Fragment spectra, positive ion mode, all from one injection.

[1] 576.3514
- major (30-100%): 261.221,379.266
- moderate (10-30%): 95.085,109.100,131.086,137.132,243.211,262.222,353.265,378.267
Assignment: Best ion formula, uncertain: C32H50NO8+. Observed at 5.4 min.
Fragment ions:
  95.085 C7H11+
  109.100 C8H13+
  131.086 C10H11+
  137.132 C10H17+
  243.211 C18H27+
  261.221 C18H29O+
  379.266 C19H39O7+

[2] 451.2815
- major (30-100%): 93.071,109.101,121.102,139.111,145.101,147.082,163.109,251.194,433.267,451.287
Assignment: Low-mass fragments fit 145.101 C11H13+, 109.101 C8H13+. Observed at 4.9 min.

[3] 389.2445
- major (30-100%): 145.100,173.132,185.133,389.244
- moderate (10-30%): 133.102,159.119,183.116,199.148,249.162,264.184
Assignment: Unknown. Observed at 4.7 min.

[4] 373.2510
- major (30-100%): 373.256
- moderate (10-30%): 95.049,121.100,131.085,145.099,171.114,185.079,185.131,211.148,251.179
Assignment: Low-mass fragments fit 131.085 C10H11+, 95.049 C6H7O+. Observed at 6.4 min.

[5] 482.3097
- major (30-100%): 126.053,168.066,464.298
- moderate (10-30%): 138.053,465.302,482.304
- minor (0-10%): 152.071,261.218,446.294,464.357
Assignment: Precursor loses H2O to 464.298. Low-mass fragments fit 168.066 C8H10NO3+. Observed at 6.2 min.

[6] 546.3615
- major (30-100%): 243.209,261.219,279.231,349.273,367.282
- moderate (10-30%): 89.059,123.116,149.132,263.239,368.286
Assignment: Best ion formula, uncertain: C28H52NO9+. Observed at 6.2 min.
Fragment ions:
  89.059 C4H9O2+
  243.209 C18H27+
  279.231 C18H31O2+
  349.273 C22H37O3+
  367.282 C22H39O4+

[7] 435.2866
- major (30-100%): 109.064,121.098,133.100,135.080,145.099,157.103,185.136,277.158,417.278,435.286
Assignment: Best ion formula, uncertain: C27H40NaO3+. Another ion of the same compound would help confirm this. Observed at 5.2 min.
Fragment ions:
  109.064 C7H9O+
  135.080 C9H11O+
  435.286 precursor

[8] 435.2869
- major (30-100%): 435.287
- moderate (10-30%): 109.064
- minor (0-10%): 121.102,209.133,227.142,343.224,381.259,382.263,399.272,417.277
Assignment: Precursor loses H2O to 417.277. Low-mass fragments fit 109.064 C7H9O+. Observed at 6.3 min.

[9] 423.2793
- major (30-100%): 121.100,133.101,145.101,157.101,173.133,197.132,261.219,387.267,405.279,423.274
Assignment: Low-mass fragments fit 157.101 C12H13+, 145.101 C11H13+. Observed at 6.4 min.

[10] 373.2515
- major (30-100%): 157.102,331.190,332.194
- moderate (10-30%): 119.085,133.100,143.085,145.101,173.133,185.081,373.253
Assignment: Low-mass fragments fit 145.101 C11H13+, 143.085 C11H11+, 119.085 C9H11+. Observed at 5.9 min.

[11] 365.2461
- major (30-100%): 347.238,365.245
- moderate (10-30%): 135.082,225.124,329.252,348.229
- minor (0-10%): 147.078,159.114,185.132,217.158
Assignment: Best ion formula, uncertain: C25H33O2+. Observed at 5.5 min.

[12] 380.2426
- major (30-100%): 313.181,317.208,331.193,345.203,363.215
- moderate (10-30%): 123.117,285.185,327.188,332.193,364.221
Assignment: Precursor loses NH3 to 363.215. Observed at 4.8 min.

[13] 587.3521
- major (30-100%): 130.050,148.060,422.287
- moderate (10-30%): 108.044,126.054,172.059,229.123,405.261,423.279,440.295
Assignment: Best ion formula, uncertain: C29H51N2O10+. Observed at 5.0 min.
Fragment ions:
  108.044 C6H6NO+
  126.054 C6H8NO2+
  130.050 C5H8NO3+
  148.060 C5H10NO4+
  172.059 C7H10NO4+
  405.261 C24H37O5+
  422.287 C24H40NO5+

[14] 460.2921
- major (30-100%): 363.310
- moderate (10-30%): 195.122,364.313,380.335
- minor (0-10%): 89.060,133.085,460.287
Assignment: [M+NH4]+ of C20H42O8S; a weak lead is CCCCCCCCCCCCOCCOCCOCCOCCOS(=O)(=O)O or something close to it. Observed at 5.5 min.
Fragment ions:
  89.060 C4H9O2+
  133.085 C6H13O3+
  195.122 C8H19O5+
  363.310 C20H43O5+
  460.287 precursor
Possible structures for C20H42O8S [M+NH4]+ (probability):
  CCCCCCCCCCCCOCCOCCOCCOCCOS(=O)(=O)O 0.65
  something else 0.35

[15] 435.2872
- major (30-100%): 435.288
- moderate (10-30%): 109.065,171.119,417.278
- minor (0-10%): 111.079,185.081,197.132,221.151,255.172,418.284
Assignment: Precursor loses H2O to 417.278. Low-mass fragments fit 109.065 C7H9O+. Observed at 5.6 min.

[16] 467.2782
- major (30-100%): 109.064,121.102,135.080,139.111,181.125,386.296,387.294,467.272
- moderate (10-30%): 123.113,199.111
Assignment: Low-mass fragments fit 139.111 C9H15O+. Observed at 5.5 min.

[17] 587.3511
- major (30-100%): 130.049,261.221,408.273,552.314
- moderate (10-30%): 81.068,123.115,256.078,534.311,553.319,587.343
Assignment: Precursor loses H2O + NH3 to 552.314. Low-mass fragments fit 130.049 C5H8NO3+. Observed at 5.7 min.

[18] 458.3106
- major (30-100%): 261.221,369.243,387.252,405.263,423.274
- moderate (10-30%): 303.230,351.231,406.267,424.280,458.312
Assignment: C24H44NO7+; most likely C24H40O7 as [M+NH4]+. No structure assigned. Observed at 5.8 min.
Fragment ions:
  261.221 C18H29O+
  369.243 C24H33O3+
  387.252 C24H35O4+
  405.263 C24H37O5+
  423.274 C24H39O6+
  458.312 precursor

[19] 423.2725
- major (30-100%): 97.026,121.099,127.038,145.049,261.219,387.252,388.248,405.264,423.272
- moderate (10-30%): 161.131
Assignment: Best ion formula, uncertain: C24H39O6+. Observed at 6.2 min.
Fragment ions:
  127.038 C6H7O3+
  145.049 C6H9O4+
  387.252 C24H35O4+
  405.264 C24H37O5+
  423.272 precursor

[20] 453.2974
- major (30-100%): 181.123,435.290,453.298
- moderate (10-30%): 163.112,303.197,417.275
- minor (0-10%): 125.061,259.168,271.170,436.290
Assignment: Best ion formula, uncertain: C29H41O4+. This scan alone may not settle the call. Observed at 5.9 min.

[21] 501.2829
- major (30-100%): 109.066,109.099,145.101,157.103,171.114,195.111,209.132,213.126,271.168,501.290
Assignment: Low-mass fragments fit 145.101 C11H13+. Observed at 6.0 min.

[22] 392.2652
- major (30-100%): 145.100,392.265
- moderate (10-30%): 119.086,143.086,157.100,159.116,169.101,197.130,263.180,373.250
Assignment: Low-mass fragments fit 169.101 C13H13+, 159.116 C12H15+, 157.100 C12H13+, 145.100 C11H13+, 119.086 C9H11+. Observed at 6.1 min.

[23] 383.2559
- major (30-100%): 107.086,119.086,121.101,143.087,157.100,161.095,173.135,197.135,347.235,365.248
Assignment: Best ion formula, uncertain: C25H35O3+. Observed at 5.1 min.
Fragment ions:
  119.086 C9H11+
  157.100 C12H13+
  161.095 C11H13O+
  347.235 C25H31O+
  365.248 C25H33O2+

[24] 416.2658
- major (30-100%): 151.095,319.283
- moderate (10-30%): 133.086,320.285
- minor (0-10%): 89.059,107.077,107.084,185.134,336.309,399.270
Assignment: [M+NH4]+ of C18H38O7S; a weak lead is 2-[2-(2-dodecoxyethoxy)ethoxy]ethyl hydrogen sulfate, CCCCCCCCCCCCOCCOCCOCCOS(=O)(=O)O or something close to it. Observed at 5.2 min.
Fragment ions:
  89.059 C4H9O2+
  151.095 C6H15O4+
  319.283 C18H39O4+
Possible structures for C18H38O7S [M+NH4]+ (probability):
  2-[2-(2-dodecoxyethoxy)ethoxy]ethyl hydrogen sulfate, CCCCCCCCCCCCOCCOCCOCCOS(=O)(=O)O 0.60
  something else 0.40

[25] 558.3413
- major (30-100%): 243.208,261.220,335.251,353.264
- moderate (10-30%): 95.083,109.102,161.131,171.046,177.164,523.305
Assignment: Precursor loses H2O + NH3 to 523.305. Observed at 5.6 min.

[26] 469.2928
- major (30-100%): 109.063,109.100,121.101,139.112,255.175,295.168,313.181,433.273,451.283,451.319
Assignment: Best ion formula, uncertain: C29H41O5+. Observed at 5.3 min.
Fragment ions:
  109.063 C7H9O+
  109.100 C8H13+
  139.112 C9H15O+
  295.168 C20H23O2+
  433.273 C29H37O3+
  451.283 C29H39O4+

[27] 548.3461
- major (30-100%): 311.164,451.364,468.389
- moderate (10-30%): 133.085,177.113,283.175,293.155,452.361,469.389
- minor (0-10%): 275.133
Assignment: Best ion formula, uncertain: C24H54NO10S+. Observed at 5.8 min.

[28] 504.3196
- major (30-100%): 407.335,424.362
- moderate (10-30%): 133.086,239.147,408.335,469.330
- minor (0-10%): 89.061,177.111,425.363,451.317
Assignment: [M+NH4]+ of C22H46O9S; a weak lead is C12-alkyl-5-ethoxy-sulfate, CCCCCCCCCCCCOCCOCCOCCOCCOCCOS(=O)(=O)O or something close to it. Observed at 5.6 min.

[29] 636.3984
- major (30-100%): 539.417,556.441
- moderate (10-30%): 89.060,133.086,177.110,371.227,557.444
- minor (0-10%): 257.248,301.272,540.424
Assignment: Best ion formula, uncertain: C28H62NO12S+. Observed at 6.1 min.

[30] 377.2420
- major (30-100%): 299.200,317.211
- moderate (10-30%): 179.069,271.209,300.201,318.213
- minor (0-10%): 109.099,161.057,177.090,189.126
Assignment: Best ion formula, uncertain: C21H33N2O4+. Observed at 5.6 min.
Fragment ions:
  177.090 C11H13O2+
  179.069 C10H11O3+
  189.126 C13H17O+
  299.200 C20H27O2+
  317.211 C20H29O3+

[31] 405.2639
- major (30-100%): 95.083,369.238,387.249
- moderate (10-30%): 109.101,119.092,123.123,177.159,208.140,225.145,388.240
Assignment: Low-mass fragments fit 109.101 C8H13+. Observed at 6.2 min.

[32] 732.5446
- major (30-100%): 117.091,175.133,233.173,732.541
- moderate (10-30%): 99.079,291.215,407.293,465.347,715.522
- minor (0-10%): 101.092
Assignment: Tentatively PPG (12), CC(O)COC(C)COC(C)COC(C)COC(C)COC(C)COC(C)COC(C)COC(C)COC(C)COC(C)COC(C)CO (C36H74O13, [M+NH4]+). Class: Organooxygen compounds. This scan alone may not settle the call. Observed at 5.7 min.
Fragment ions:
  99.079 C6H11O+
  117.091 C6H13O2+
  175.133 C9H19O3+
  291.215 C15H31O5+
  732.541 precursor
Possible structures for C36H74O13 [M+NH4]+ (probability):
  PPG (12), CC(O)COC(C)COC(C)COC(C)COC(C)COC(C)COC(C)COC(C)COC(C)COC(C)COC(C)COC(C)CO 0.53
  something else 0.47

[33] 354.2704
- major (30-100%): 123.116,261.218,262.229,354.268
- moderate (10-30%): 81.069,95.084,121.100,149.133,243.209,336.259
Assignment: Precursor loses H2O to 336.259. Observed at 5.4 min.

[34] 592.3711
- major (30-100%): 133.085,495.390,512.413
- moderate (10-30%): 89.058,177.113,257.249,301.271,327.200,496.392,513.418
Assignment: Best ion formula, uncertain: C26H58NO11S+. Observed at 6.0 min.

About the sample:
Source given for the study: eudicotyledons
Acquired on: Maxis II q-TOF
Preparation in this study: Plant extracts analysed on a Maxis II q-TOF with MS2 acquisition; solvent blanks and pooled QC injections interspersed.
Project: Various plant parts
